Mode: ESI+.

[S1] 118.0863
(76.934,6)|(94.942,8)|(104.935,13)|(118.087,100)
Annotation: Best ion formula, uncertain: C5H12NO2+. Eluted at 6.5 min.

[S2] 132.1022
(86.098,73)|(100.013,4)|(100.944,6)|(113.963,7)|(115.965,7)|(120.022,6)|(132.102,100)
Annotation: Best ion formula, uncertain: C6H14NO2+. This scan alone may not settle the call. Eluted at 6.6 min.

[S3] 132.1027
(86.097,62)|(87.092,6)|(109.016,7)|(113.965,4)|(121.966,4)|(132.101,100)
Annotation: Likely formula C6H13NO2 ([M+H]+, ion C6H14NO2+). Eluted at 6.6 min.
Possible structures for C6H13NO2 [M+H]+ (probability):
- Leucine, CC(C)CC(N)C(=O)O (0.14)
- none of these (0.86)
Peak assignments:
- 132.101 C6H14NO2+ precursor
- 86.097 C5H12N+ (loss of CH2O2)

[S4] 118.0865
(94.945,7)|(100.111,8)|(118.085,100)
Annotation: Best ion formula, uncertain: C5H12NO2+. Eluted at 6.7 min.

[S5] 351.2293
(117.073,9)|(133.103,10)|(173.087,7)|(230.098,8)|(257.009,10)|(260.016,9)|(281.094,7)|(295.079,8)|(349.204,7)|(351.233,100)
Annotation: Composition C22H32NaO2+; not identified further. Another ion of the same compound would help confirm this. Eluted at 6.8 min.

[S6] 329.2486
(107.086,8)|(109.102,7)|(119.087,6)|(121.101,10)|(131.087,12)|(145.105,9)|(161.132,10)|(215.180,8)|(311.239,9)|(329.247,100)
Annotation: Probably FA 22:6, C22H32O2, as [M+H]+. Eluted at 6.9 min.
Peak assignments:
- 329.247 C22H33O2+ precursor
- 311.239 C22H31O+ (loss of H2O)
- 215.180 C16H23+
- 161.132 C12H17+
- 131.087 C10H11+
- 121.101 C9H13+
- 109.102 C8H13+
- 107.086 C8H11+

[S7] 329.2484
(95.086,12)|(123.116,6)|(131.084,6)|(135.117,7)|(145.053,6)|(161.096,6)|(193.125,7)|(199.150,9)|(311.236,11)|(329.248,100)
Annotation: Composition C22H33O2+; not identified further. Eluted at 6.9 min.

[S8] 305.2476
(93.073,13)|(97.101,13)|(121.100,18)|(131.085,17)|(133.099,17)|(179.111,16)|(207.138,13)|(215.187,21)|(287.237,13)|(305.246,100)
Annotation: Composition C20H33O2+; not identified further. Eluted at 7.0 min.

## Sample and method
Species: Mus musculus
Acquired on: Bruker impact HD (Q-TOF)
Preparation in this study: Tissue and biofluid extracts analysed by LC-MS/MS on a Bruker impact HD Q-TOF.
Sample: time: embryonic day 17.5
Title: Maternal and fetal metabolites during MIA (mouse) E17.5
Tags: Microbiome, pregnancy, fetomaternal
